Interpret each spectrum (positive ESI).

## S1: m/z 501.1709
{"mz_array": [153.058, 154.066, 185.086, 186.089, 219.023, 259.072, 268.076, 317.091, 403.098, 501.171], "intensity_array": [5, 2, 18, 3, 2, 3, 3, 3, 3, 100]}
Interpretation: Formula candidates: C21H29N2O12+ (96% of fragment height). Retention 2.5 min.

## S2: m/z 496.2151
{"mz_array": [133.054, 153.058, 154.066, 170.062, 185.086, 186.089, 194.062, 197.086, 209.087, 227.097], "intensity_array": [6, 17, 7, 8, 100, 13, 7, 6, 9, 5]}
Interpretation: Formula candidates: C28H34NO5S+ (97% of fragment height). Retention 2.5 min.

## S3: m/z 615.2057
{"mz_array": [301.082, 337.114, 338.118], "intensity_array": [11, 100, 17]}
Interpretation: Formula candidates: C29H36NaO13+ (100% of fragment height). Retention 2.6 min.

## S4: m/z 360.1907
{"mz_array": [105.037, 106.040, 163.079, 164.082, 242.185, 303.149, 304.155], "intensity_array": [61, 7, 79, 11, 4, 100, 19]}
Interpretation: Ion formula probably C19H26N3O4+. This scan alone may not settle the call. Much of the strong signal is not assigned to this ion. Retention 2.7 min.

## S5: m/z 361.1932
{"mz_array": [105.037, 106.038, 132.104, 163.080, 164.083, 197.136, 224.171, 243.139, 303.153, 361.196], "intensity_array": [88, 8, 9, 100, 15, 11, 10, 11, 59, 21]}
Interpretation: Formula candidates: C20H26FN2O3+ (82% of fragment height). Retention 2.7 min.

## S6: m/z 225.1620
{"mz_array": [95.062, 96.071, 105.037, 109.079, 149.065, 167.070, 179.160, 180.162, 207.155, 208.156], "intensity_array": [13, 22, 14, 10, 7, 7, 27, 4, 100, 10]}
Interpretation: Ion formula probably C12H21N2O2+. This scan alone may not settle the call. Retention 2.7 min.

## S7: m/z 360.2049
{"mz_array": [70.068, 86.099, 105.038, 150.062, 163.080, 183.155, 247.118, 248.121, 249.115], "intensity_array": [30, 8, 13, 6, 17, 7, 100, 11, 5], "annotation": ["", "", "", "", "", "", "C11H19O6+", "", "C14H17O4+"]}
Interpretation: Ion formula probably C17H30NO7+. This scan alone may not settle the call. Retention 2.8 min.

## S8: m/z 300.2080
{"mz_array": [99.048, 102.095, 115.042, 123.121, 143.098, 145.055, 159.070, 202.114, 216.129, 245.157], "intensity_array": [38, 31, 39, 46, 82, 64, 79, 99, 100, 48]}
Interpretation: Formula candidates: C16H31NO2P+ (56% of fragment height). Retention 2.8 min.

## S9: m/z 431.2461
{"mz_array": [70.069, 86.100, 150.064, 157.139, 247.119, 248.122, 249.117], "intensity_array": [22, 16, 4, 22, 100, 11, 4], "annotation": ["", "", "", "", "C11H19O6+", "", ""]}
Interpretation: Ion formula probably C19H35N4O7+. This scan alone may not settle the call. Retention 3.0 min.

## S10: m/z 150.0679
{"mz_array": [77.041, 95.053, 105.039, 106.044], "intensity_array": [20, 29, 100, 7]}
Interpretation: Ion formula probably C7H8N3O+. This scan alone may not settle the call. Much of the strong signal is not assigned to this ion. Retention 3.1 min.

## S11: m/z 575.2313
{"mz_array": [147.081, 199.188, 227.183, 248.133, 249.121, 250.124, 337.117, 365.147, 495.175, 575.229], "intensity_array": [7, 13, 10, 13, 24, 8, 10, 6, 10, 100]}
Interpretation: Ion formula probably C31H36NaO9+. This scan alone may not settle the call. Retention 3.3 min.

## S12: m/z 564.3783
{"mz_array": [89.063, 133.090, 177.118, 209.160, 249.120, 267.165, 301.142, 319.110, 321.105, 337.116], "intensity_array": [67, 86, 42, 19, 100, 69, 54, 43, 21, 68], "annotation": ["", "", "", "", "", "", "C18H21O4+", "", "", "C13H21O10+"]}
Interpretation: Ion formula probably C28H54NO10+. This spectrum alone may not be enough to confirm it. Retention 3.3 min.

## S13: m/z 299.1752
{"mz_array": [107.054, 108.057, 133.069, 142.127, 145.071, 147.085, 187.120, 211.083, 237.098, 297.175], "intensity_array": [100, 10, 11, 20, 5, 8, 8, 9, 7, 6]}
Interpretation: Ion formula probably C18H23N2O2+. Much of the strong signal is not assigned to this ion. Retention 3.6 min.

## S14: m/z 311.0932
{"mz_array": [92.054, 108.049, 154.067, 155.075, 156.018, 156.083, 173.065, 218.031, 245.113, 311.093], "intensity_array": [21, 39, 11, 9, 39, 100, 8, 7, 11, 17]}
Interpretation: Unassigned. Retention 3.8 min.

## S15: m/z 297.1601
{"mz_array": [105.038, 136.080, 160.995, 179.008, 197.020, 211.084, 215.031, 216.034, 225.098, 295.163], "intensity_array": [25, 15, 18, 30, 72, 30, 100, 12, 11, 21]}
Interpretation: Ion formula probably C18H21N2O2+. This scan alone may not settle the call. Much of the strong signal is not assigned to this ion. Retention 3.9 min.

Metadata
Species: Homo sapiens
Instrument: maXis
Preparation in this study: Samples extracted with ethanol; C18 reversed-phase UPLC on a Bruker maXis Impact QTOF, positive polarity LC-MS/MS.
Clinical group: healthy late preterm infant
Method: C18 RP-UPLC maXis Impact positive mode
Material: oral cavity swab
